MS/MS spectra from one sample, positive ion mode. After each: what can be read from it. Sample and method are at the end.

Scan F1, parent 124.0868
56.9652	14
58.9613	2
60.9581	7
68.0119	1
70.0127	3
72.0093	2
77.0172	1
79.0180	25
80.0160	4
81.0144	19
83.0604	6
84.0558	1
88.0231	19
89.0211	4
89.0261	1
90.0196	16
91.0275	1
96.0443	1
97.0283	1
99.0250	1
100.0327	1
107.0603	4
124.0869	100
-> Ion formula probably C6H10N3+. RT 7.1 min.

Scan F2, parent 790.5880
57.0703	25	C4H9+
69.0702	2
71.0858	22	C5H11+
73.0650	10	C4H9O+
83.0857	3
85.1013	17	C6H13+
87.0441	13	C4H7O2+
89.0597	100	C4H9O2+
90.0630	2
97.1011	4	C7H13+
99.1170	3
107.0704	3
111.1166	3
117.0909	10	C6H13O2+
131.0702	4
133.0858	50	C6H13O3+
175.0965	3
177.1121	16	C8H17O4+
183.2112	2
221.1384	2
271.2634	4	C17H35O2+
315.2903	3
447.3474	4
-> Likely formula C39H80O14 ([M+NH4]+, ion C39H84NO14+). Likely class: Organooxygen compounds. Confidence 0.90. RT 7.2 min.
Possible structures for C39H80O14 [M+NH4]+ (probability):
  26% CCCCCCCCCCCCCOCCOCCOCCOCCOCCOCCOCCOCCOCCOCCOCCOCCOCCO
  5% CC(C)CCCCCCCCCCOCCOCCOCCOCCOCCOCCOCCOCCOCCOCCOCCOCCOCCO
  69% none of these

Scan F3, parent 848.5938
57.0703	24	C4H9+
59.0496	6	C3H7O+
71.0858	24	C5H11+
73.0650	6	C4H9O+
85.1011	18	C6H13+
87.0440	32	C4H7O2+
89.0597	61	C4H9O2+
103.0390	100	C4H7O3+
103.0750	5	C5H11O2+
117.0910	10	C6H13O2+
131.0694	5	C6H11O3+
133.0860	20	C6H13O3+
147.0651	8	C6H11O4+
177.1120	5	C8H17O4+
191.0920	5	C8H15O5+
235.1175	5	C10H19O6+
345.3033	5
556.2910	5
692.0516	5
720.3881	5
-> Likely formula C41H82O16 ([M+NH4]+, ion C41H86NO16+). Likely class: Carboxylic acids and derivatives. Confidence 0.79. RT 7.2 min.
Possible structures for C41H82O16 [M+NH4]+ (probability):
  9% CCCCCCCCCCCCCOCCOCCOCCOCCOCCOCCOCCOCCOCCOCCOCCOCCOCCOCC(=O)O (in silico)
  3% CCCCCCCCCCCCCOC(=O)COCCOCCOCCOCCOCCOCCOCCOCCOCCOCCOCCOCCOCCO (in silico)
  88% none of these

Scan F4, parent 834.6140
57.0704	23	C4H9+
71.0858	22	C5H11+
73.0651	9	C4H9O+
85.1012	17	C6H13+
87.0441	12	C4H7O2+
89.0597	100	C4H9O2+
97.1011	3
99.1166	2
117.0909	9	C6H13O2+
131.0701	4	C6H11O3+
133.0859	42	C6H13O3+
177.1118	15	C8H17O4+
271.2624	4	C17H35O2+
447.3464	4	C28H47O4+
-> Likely formula C41H84O15 ([M+NH4]+, ion C41H88NO15+). Likely class: Organooxygen compounds. Confidence 0.83. RT 7.2 min.
Possible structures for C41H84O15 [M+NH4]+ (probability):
  28% CCCCCCCCCCCCCOCCOCCOCCOCCOCCOCCOCCOCCOCCOCCOCCOCCOCCOCCO
  6% CC(C)CCCCCCCCCCOCCOCCOCCOCCOCCOCCOCCOCCOCCOCCOCCOCCOCCOCCO
  66% none of these

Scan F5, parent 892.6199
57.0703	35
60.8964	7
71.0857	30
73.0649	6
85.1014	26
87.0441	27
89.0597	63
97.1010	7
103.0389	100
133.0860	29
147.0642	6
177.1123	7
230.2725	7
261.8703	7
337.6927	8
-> Fragments with one fitting formula: 133.0860 C6H13O3+, 103.0389 C4H7O3+, 97.1010 C7H13+, 89.0597 C4H9O2+, 87.0441 C4H7O2+, 85.1014 C6H13+, 73.0649 C4H9O+, 71.0857 C5H11+, 57.0703 C4H9+. Formula: undetermined. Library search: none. RT 7.2 min.

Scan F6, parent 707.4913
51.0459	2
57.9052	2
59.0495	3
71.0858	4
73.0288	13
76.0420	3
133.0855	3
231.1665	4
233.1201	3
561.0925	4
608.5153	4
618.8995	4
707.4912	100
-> Composition C35H72NaO12+; not identified further. Another ion of the same compound would help confirm this. RT 7.2 min.

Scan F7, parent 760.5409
57.0703	26	C4H9+
59.0495	8	C3H7O+
71.0857	27	C5H11+
73.0650	10	C4H9O+
85.1012	16	C6H13+
87.0440	14	C4H7O2+
89.0597	50	C4H9O2+
99.1164	2
103.0389	100	C4H7O3+
103.0753	3
107.0701	3
117.0909	10	C6H13O2+
131.0702	3
133.0860	18	C6H13O3+
147.0651	7	C6H11O4+
153.8896	2
163.0961	2
177.1115	7	C8H17O4+
183.2111	4
235.1172	2
271.2631	8	C17H35O2+
315.2861	2
447.3459	3
577.3428	2
-> Tentatively CCCCCCCCCCCCCOCCOCCOCCOCCOCCOCCOCCOCCOCCOCCOCCOCC(=O)O or a related isomer (C37H74O14, [M+NH4]+). Likely class: Carboxylic acids and derivatives. Confidence 0.57. RT 7.2 min.
Possible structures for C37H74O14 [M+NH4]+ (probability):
  57% CCCCCCCCCCCCCOCCOCCOCCOCCOCCOCCOCCOCCOCCOCCOCCOCC(=O)O
  43% none of these

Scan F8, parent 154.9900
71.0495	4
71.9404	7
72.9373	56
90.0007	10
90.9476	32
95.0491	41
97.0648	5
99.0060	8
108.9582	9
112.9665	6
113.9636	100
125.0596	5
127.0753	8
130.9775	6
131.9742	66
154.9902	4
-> Likely iron adduct ion: FeC4H7N2O+. Confidence 0.93. RT 7.1 min.

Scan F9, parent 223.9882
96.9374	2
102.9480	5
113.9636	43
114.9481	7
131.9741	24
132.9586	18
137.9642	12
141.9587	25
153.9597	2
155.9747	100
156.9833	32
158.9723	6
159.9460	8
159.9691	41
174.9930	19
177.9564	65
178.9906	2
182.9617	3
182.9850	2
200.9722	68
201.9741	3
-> Likely inorganic or metal-containing ion. Confidence 0.80. RT 7.0 min.

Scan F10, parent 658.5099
57.0704	22	C4H9+
71.0858	27	C5H11+
73.0649	7	C4H9O+
85.1012	12	C6H13+
87.0441	8	C4H7O2+
89.0597	100	C4H9O2+
97.1014	5	C7H13+
107.0703	3
117.0910	5	C6H13O2+
133.0858	53	C6H13O3+
177.1120	17	C8H17O4+
447.3445	2
459.2773	2
-> Tentatively C13-Alcohol-10-ethoxylate, CCCCCCCCCCCCCOCCOCCOCCOCCOCCOCCOCCOCCOCCOCCO or a related isomer (C33H68O11, [M+NH4]+). Likely class: Organooxygen compounds. Confidence 0.52. RT 7.2 min.
Possible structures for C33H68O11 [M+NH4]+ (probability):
  38% C13-Alcohol-10-ethoxylate, CCCCCCCCCCCCCOCCOCCOCCOCCOCCOCCOCCOCCOCCOCCO
  4% CC(C)CCCCCCCCCCOCCOCCOCCOCCOCCOCCOCCOCCOCCOCCO
  58% none of these

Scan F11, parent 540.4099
57.0703	27	C4H9+
59.0496	23	C3H7O+
71.0857	27	C5H11+
73.0649	5	C4H9O+
85.1013	18	C6H13+
87.0441	20	C4H7O2+
89.0597	48	C4H9O2+
97.1012	2
99.1167	2
103.0389	100	C4H7O3+
103.0752	23	C5H11O2+
107.0701	3
117.0908	5	C6H13O2+
131.0701	7	C6H11O3+
133.0858	19	C6H13O3+
147.0651	12	C6H11O4+
147.1016	6	C7H15O3+
175.0955	2
177.1122	7	C8H17O4+
207.1228	3
209.1384	5	C9H21O5+
235.1176	3
271.2631	5	C17H35O2+
295.1753	2
315.2875	2
341.1799	5	C14H29O9+
447.3465	6
523.3844	2
-> Tentatively CCCCCCCCCCCCCOCCOCCOCCOCCOCCOCCOCC(=O)O or a related isomer (C27H54O9, [M+NH4]+). Likely class: Carboxylic acids and derivatives. Confidence 0.68. RT 7.3 min.
Possible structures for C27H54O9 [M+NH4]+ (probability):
  68% CCCCCCCCCCCCCOCCOCCOCCOCCOCCOCCOCC(=O)O
  32% none of these

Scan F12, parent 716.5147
57.0703	22	C4H9+
59.0496	8	C3H7O+
71.0859	23	C5H11+
73.0650	9	C4H9O+
85.1014	17	C6H13+
87.0441	18	C4H7O2+
89.0597	47	C4H9O2+
103.0389	100	C4H7O3+
103.0752	7	C5H11O2+
107.0702	2
117.0908	12	C6H13O2+
131.0703	2
133.0858	25	C6H13O3+
147.0654	14	C6H11O4+
177.1122	8	C8H17O4+
207.1239	2
271.2615	2
-> Tentatively CCCCCCCCCCCCCOCCOCCOCCOCCOCCOCCOCCOCCOCCOCCOCC(=O)O or a related isomer (C35H70O13, [M+NH4]+). Likely class: Carboxylic acids and derivatives. Confidence 0.59. RT 7.2 min.
Possible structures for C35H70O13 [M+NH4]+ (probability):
  59% CCCCCCCCCCCCCOCCOCCOCCOCCOCCOCCOCCOCCOCCOCCOCC(=O)O
  41% none of these

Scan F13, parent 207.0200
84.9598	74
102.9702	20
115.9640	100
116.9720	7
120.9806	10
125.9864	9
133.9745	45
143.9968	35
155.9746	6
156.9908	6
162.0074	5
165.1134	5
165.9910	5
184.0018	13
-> Likely inorganic or metal-containing ion. Confidence 0.80. RT 7.1 min.

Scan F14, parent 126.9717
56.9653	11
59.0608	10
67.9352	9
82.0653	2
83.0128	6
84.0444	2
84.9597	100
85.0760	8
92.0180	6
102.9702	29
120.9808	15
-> Likely inorganic or metal-containing ion. Confidence 0.80. RT 7.2 min.

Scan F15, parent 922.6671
57.0703	24	C4H9+
71.0859	21	C5H11+
73.0652	6	C4H9O+
85.1012	7	C6H13+
87.0441	22	C4H7O2+
89.0597	100	C4H9O2+
117.0906	8	C6H13O2+
122.8946	5
133.0858	53	C6H13O3+
177.1121	11	C8H17O4+
221.8068	4
223.0258	4
230.8117	5
816.7766	6
-> Tentatively CCCCCCCCCCCCCOCCOCCOCCOCCOCCOCCOCCOCCOCCOCCOCCOCCOCCOCCOCCOCCO or a related isomer (C45H92O17, [M+NH4]+). Confidence 0.51. RT 7.2 min.
Possible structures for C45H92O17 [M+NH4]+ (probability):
  33% CCCCCCCCCCCCCOCCOCCOCCOCCOCCOCCOCCOCCOCCOCCOCCOCCOCCOCCOCCOCCO
  9% CC(C)CCCCCCCCCCOCCOCCOCCOCCOCCOCCOCCOCCOCCOCCOCCOCCOCCOCCOCCOCCO
  58% none of these

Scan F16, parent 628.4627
57.0703	26	C4H9+
59.0495	10	C3H7O+
69.0700	2
71.0858	28	C5H11+
73.0650	8	C4H9O+
85.1012	18	C6H13+
87.0441	14	C4H7O2+
89.0597	47	C4H9O2+
97.1012	5	C7H13+
103.0389	100	C4H7O3+
103.0755	10	C5H11O2+
107.0704	2
111.1169	3
117.0909	6	C6H13O2+
121.0862	5	C5H13O3+
131.0703	6	C6H11O3+
133.0858	18	C6H13O3+
147.0653	10	C6H11O4+
147.1017	5	C7H15O3+
177.1121	8	C8H17O4+
191.0913	3
207.1226	2
271.2628	4
315.2881	5	C19H39O3+
-> Tentatively CCCCCCCCCCCCCOCCOCCOCCOCCOCCOCCOCCOCCOCC(=O)O or a related isomer (C31H62O11, [M+NH4]+). Likely class: Carboxylic acids and derivatives. Confidence 0.58. RT 7.3 min.
Possible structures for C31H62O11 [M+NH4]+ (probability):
  58% CCCCCCCCCCCCCOCCOCCOCCOCCOCCOCCOCCOCCOCC(=O)O
  42% none of these

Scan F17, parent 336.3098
57.0703	24	C4H9+
59.9568	5
63.0450	5	C2H7O2+
71.0858	22	C5H11+
85.1014	12	C6H13+
89.0597	100
107.0700	8	C4H11O3+
133.0854	25
140.9023	6
151.0965	69	C6H15O4+
260.0876	7
272.8675	6
319.2832	14	C18H39O4+ loss of NH3
-> Tentatively Triethylene Glycol Monododecyl Ether, CCCCCCCCCCCCOCCOCCOCCO or a related isomer (C18H38O4, [M+NH4]+). Likely class: Organooxygen compounds. Confidence 0.70. RT 7.0 min.
Possible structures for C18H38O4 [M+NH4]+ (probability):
  70% Triethylene Glycol Monododecyl Ether, CCCCCCCCCCCCOCCOCCOCCO
  6% 2-[2-[2-(10-methylundecoxy)ethoxy]ethoxy]ethanol, CC(C)CCCCCCCCCOCCOCCOCCO
  5% 2-[2-[2-(3-methylundecoxy)ethoxy]ethoxy]ethanol, CCCCCCCCC(C)CCOCCOCCOCCO
  4% 2-[2-[2-(9-methylundecoxy)ethoxy]ethoxy]ethanol, CCC(C)CCCCCCCCOCCOCCOCCO
  3% 2-[2-[2-(5-methylundecoxy)ethoxy]ethoxy]ethanol, CCCCCCC(C)CCCCOCCOCCOCCO
  12% none of these

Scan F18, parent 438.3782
57.0704	9	C4H9+
71.0859	9	C5H11+
85.1014	5	C6H13+
89.0597	100
133.0860	53
177.1122	17
181.0347	4
218.8602	4
239.1490	51	C10H23O6+
394.7230	4
421.3440	5
-> Likely formula C23H48O6 ([M+NH4]+, ion C23H52NO6+). Likely class: Organooxygen compounds. Confidence 0.88. RT 7.2 min.
Possible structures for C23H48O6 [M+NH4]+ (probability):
  20% 2-[2-[2-[2-(2-tridecoxyethoxy)ethoxy]ethoxy]ethoxy]ethanol, CCCCCCCCCCCCCOCCOCCOCCOCCOCCO
  11% CCCCCCCCCCCC(C)OCCOCCOCCOCCOCCO (in silico)
  69% none of these

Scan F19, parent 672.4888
57.0704	22	C4H9+
59.0495	8	C3H7O+
71.0858	26	C5H11+
73.0652	8	C4H9O+
85.1012	17	C6H13+
87.0441	16	C4H7O2+
89.0597	46	C4H9O2+
103.0389	100	C4H7O3+
103.0755	7	C5H11O2+
117.0911	7	C6H13O2+
131.0705	3
133.0861	20	C6H13O3+
147.0648	12	C6H11O4+
177.1117	9	C8H17O4+
191.0905	2
207.1229	6	C9H19O5+
271.2625	6	C17H35O2+
447.3455	3
-> Tentatively CCCCCCCCCCCCCOCCOCCOCCOCCOCCOCCOCCOCCOCCOCC(=O)O or a related isomer (C33H66O12, [M+NH4]+). Likely class: Carboxylic acids and derivatives. Confidence 0.53. RT 7.3 min.
Possible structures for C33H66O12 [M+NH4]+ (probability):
  53% CCCCCCCCCCCCCOCCOCCOCCOCCOCCOCCOCCOCCOCCOCC(=O)O
  47% none of these

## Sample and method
Organism or sample type: Homo sapiens
Mass spectrometer: Q Exactive
Extract: 80% methanol
Time: 19:00 h
Material: saliva
Project: SEED - Saliva Dataset
